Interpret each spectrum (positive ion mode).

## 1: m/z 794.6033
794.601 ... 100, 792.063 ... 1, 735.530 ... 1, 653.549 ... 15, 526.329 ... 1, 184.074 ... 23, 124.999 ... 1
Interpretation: Probably PC O-38:5, C46H84NO7P, as [M+H]+. tR 7.2 min.
Peak formulas, by exact mass: 794.601: C46H85NO7P+ precursor | 735.530: C43H76O7P+ loss of C3H9N | 526.329: C28H49NO6P+ | 184.074: C5H15NO4P+

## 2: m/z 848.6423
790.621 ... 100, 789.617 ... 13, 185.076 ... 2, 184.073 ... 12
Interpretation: Tentatively the lipid PC O-42:7 (C50H88NO7P, [M+H]+). The selected precursor is its M+2 isotope peak. tR 7.3 min.

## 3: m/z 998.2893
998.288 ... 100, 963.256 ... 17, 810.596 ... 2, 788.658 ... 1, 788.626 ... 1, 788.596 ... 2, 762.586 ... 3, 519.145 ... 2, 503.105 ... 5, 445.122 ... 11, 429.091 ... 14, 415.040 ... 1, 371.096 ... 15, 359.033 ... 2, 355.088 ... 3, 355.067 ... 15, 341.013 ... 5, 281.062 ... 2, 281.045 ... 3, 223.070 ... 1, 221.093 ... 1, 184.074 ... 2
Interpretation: Likely siloxane background ion. tR 7.3 min.

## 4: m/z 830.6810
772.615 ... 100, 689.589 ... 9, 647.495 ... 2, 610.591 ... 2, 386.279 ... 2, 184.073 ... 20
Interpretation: Best ion formula, uncertain: C47H94N2O7P+. The selected precursor is its M+1 isotope peak. tR 7.4 min.

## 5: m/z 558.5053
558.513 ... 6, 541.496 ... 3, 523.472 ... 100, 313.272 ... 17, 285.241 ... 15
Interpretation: Best ion formula, uncertain: C33H68NO5+. tR 7.5 min.
Peak formulas, by exact mass: 558.513: C33H68NO5+ precursor | 523.472: C33H63O4+ loss of H2O + NH3 | 285.241: C17H33O3+

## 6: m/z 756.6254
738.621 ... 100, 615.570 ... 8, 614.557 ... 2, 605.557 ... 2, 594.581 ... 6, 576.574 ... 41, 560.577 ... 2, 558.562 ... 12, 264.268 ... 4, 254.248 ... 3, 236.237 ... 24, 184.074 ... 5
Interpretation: Tentative formulas, best first: C44H87NO6P+ (score 0.56, explains 93%). Assuming C44H87NO6P+: peaks explained: 738.621 C44H85NO5P+, 615.570 C41H75O3+, 594.581 C38H76NO3+, 576.574 C38H74NO2+, 558.562 C38H72NO+, 264.268 C18H34N+, 236.237 C16H30N+, 184.074 C5H15NO4P+. tR 7.5 min.

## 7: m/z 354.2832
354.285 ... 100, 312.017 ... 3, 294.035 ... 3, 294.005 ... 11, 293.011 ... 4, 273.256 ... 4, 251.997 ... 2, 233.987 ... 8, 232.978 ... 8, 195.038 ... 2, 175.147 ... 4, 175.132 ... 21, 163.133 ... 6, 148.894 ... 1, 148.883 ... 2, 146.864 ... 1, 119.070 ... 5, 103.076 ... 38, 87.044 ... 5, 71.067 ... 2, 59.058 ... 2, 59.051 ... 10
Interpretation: Ion C17H40NO6+, likely [M+NH4]+ of C17H36O6; structure open. This scan alone may not settle the call. tR 7.6 min.
Possible structures for C17H36O6 [M+NH4]+ (probability): CCCCOCCOCCOCOCCOCCOCCCC 0.13 | not listed 0.87
Peak formulas, by exact mass: 354.285: C17H40NO6+ precursor | 175.147: C13H19+ loss of C4H21NO6 | 175.132: C9H19O3+ loss of C8H21NO3 | 163.133: C8H19O3+ loss of C9H21NO3 | 119.070: C5H11O3+ | 103.076: C5H11O2+ | 87.044: C4H7O2+

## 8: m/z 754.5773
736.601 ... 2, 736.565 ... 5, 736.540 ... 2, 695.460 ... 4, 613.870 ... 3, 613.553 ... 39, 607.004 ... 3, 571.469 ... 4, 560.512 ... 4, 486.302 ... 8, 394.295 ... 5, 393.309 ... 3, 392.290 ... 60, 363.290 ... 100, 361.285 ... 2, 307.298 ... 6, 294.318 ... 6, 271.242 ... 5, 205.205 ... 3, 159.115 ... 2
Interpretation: Tentatively the lipid PE O-38:4 (C43H80NO7P, [M+H]+). tR 7.6 min.
Peak formulas, by exact mass: 736.565: C43H79NO6P+ loss of H2O | 613.553: C41H73O3+ loss of C2H8NO4P | 392.290: C20H43NO4P+ | 363.290: C23H39O3+ | 307.298: C21H39O+ | 271.242: C20H31+

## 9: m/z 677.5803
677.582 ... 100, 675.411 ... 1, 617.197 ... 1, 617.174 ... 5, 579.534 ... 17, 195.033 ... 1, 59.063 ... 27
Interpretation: Best ion formula, uncertain: C41H77N2O5+. This ion alone may not settle the call. tR 7.8 min.

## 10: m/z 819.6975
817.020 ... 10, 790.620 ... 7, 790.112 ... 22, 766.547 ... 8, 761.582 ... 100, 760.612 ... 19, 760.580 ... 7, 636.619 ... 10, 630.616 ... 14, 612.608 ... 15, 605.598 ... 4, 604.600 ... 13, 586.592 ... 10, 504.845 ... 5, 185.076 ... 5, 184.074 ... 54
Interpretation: Best ion formula, uncertain: C46H96N2O7P+. tR 7.8 min.

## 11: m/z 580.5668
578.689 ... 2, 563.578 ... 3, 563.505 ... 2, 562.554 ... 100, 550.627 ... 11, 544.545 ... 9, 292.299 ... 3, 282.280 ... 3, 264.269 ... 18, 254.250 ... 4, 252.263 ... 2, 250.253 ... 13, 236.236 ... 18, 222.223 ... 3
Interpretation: Tentatively the lipid Cer 37:1;O2 (C37H73NO3, [M+H]+). tR 7.9 min.
Peak formulas, by exact mass: 562.554: C37H72NO2+ loss of H2O | 544.545: C37H70NO+ loss of 2 H2O | 264.269: C18H34N+ | 250.253: C17H32N+ | 236.236: C16H30N+

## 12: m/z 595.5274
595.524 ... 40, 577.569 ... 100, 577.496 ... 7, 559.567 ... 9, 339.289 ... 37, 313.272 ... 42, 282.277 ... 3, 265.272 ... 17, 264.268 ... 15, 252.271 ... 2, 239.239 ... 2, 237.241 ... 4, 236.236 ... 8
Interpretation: Best ion formula, uncertain: C37H71O5+. Some main peaks are unassigned, so the spectrum may be mixed. tR 8.0 min.

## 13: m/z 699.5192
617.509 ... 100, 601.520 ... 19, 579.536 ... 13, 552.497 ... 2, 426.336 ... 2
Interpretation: Likely inorganic or metal-containing ion. tR 8.1 min.

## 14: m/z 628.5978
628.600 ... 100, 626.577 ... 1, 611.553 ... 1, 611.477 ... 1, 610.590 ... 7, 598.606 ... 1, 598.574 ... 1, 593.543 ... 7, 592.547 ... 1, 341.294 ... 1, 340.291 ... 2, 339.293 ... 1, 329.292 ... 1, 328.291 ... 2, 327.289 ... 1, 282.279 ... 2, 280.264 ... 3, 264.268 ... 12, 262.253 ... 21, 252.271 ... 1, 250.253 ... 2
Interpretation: Tentatively the lipid Cer 42:3;O2 (C42H79NO3, [M+H-H2O]+). tR 8.2 min.
Peak formulas, by exact mass: 628.600: C42H78NO2+ precursor | 610.590: C42H76NO+ loss of H2O | 282.279: C18H36NO+ | 280.264: C18H34NO+ | 264.268: C18H34N+ | 262.253: C18H32N+ | 250.253: C17H32N+

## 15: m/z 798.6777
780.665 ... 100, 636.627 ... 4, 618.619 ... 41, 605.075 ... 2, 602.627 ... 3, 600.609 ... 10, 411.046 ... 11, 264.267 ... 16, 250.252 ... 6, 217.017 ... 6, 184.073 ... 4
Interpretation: The ion is C47H92NO8+. tR 8.3 min.

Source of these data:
Sample origin: Homo sapiens
Material: fasted plasma
Clinical group: bipolar disorder (type I)
Method: positive mode QTOF
Study: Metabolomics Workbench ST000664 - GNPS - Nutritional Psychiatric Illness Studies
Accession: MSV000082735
